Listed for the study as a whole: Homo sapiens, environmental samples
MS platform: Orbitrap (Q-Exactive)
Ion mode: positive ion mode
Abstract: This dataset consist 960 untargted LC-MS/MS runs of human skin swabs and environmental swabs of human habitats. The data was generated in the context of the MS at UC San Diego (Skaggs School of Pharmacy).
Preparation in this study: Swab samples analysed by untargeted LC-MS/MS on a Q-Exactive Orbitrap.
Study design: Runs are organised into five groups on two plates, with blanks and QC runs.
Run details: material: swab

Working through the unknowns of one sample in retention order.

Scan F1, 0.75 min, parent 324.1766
DOMINANT (over 30%)	324.178 [precursor],102.092 [C5H12NO+]
INTERMEDIATE (10 to 30%)	128.108 [C7H14NO+],184.172,206.154 [C13H20NO+],141.017 [C4H6NaO4+]
MINOR (up to 10%)	207.020,210.992,189.010,87.045,132.863,86.898
Tentatively CC1(C)CC(OC(=O)CCC(=O)O)CC(C)(C)N1CCO (C15H27NO5, [M+Na]+).
Ranked candidates for C15H27NO5 [M+Na]+: CC1(C)CC(OC(=O)CCC(=O)O)CC(C)(C)N1CCO 51% | something else 49%

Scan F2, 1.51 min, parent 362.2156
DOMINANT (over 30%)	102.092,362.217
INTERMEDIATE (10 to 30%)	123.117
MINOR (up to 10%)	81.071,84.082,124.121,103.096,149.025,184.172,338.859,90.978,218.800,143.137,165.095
Formula candidates: C17H32NO7+ 0.16. Low-mass fragments fit 102.092 C5H12NO+, 81.071 C6H9+.

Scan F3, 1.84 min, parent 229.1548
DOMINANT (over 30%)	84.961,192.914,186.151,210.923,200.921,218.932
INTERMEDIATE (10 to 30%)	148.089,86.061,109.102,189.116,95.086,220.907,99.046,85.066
Tentative composition C11H21N2O3+. Another ion of the same compound would help confirm this.

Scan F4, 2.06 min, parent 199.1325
DOMINANT (over 30%)	123.081 [C8H11O+],121.101 [C9H13+]
INTERMEDIATE (10 to 30%)	101.060 [C5H9O2+],128.951,146.961,124.085
MINOR (up to 10%)	135.946,158.964,93.070 [C7H9+],100.077,199.134 [precursor],194.944,140.047,125.003,153.956,155.072,122.106,88.970,95.087,181.089,97.066,81.071
C11H19O3+; most likely C11H18O3 as [M+H]+. No structure assigned.

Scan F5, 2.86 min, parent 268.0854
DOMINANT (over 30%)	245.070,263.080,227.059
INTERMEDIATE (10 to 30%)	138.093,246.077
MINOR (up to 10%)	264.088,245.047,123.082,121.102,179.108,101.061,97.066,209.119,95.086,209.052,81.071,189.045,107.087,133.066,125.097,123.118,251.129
Low-mass fragments fit 123.082 C8H11O+, 121.102 C9H13+.

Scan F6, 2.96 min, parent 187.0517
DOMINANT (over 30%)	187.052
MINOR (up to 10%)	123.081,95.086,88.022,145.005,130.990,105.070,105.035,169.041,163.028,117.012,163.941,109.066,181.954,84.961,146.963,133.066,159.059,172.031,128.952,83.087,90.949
Tentative composition C9H12ClO2+.

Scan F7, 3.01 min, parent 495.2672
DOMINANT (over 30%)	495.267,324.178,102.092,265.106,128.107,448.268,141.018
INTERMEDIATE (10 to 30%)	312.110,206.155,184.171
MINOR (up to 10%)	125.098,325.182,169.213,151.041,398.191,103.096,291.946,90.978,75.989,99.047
Low-mass fragments fit 128.107 C7H14NO+, 102.092 C5H12NO+.

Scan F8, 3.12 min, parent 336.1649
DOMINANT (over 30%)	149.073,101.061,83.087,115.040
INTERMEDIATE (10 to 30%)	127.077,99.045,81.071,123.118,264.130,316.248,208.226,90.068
Ion formula C14H26NO8+; adduct and structure open. This scan alone may not settle the call.

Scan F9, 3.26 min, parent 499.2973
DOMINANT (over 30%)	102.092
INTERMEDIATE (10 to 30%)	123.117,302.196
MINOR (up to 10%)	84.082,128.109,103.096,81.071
Low-mass fragments fit 102.092 C5H12NO+.

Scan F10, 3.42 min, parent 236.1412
DOMINANT (over 30%)	142.123 [C8H16NO+],236.141 [precursor],136.052 [C6H11KN+]
INTERMEDIATE (10 to 30%)	138.049
MINOR (up to 10%)	123.117,143.126,96.021 [C3H7KN+],180.078 [C8H15KNO+],137.056
Tentative composition C12H23KNO+. Another ion of the same compound would help confirm this.

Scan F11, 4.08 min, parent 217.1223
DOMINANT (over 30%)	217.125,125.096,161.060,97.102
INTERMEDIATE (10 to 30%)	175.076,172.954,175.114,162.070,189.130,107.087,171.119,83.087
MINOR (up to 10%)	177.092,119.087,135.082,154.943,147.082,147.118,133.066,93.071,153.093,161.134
Formula candidates: C14H17O2+ 0.86. If C14H17O2+: assigned ions: 177.092 C11H13O2+, 175.076 C11H11O2+, 161.134 C12H17+, 161.060 C10H9O2+, 147.082 C10H11O+, 133.066 C9H9O+, 125.096 C8H13O+, 97.102 C7H13+. Neutral losses: C3H6 to 175.076, C4H8 to 161.060.

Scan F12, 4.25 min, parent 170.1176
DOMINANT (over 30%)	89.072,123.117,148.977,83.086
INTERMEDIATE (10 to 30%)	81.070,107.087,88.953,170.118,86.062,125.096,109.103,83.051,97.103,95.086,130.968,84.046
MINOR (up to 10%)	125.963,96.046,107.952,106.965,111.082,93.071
Tentative composition C9H16NO2+. This spectrum alone may not be enough to confirm it. Some main peaks are unassigned, so the spectrum may be mixed.

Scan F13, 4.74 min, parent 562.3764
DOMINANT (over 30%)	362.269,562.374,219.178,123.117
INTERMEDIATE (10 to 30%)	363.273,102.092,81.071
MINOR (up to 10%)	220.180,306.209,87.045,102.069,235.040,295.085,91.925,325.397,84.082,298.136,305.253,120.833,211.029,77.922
Low-mass fragments fit 102.092 C5H12NO+.

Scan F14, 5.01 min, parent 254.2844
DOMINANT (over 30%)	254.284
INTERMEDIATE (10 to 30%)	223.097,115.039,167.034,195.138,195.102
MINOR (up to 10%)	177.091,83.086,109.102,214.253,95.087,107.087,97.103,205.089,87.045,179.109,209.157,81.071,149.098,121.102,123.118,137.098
Tentative composition C17H36N+.

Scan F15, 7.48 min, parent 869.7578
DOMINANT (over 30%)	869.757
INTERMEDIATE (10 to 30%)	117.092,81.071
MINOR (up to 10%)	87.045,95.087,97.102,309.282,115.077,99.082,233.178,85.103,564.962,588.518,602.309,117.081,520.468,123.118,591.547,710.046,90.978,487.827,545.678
Tentative composition C56H101O6+. This scan alone may not settle the call.
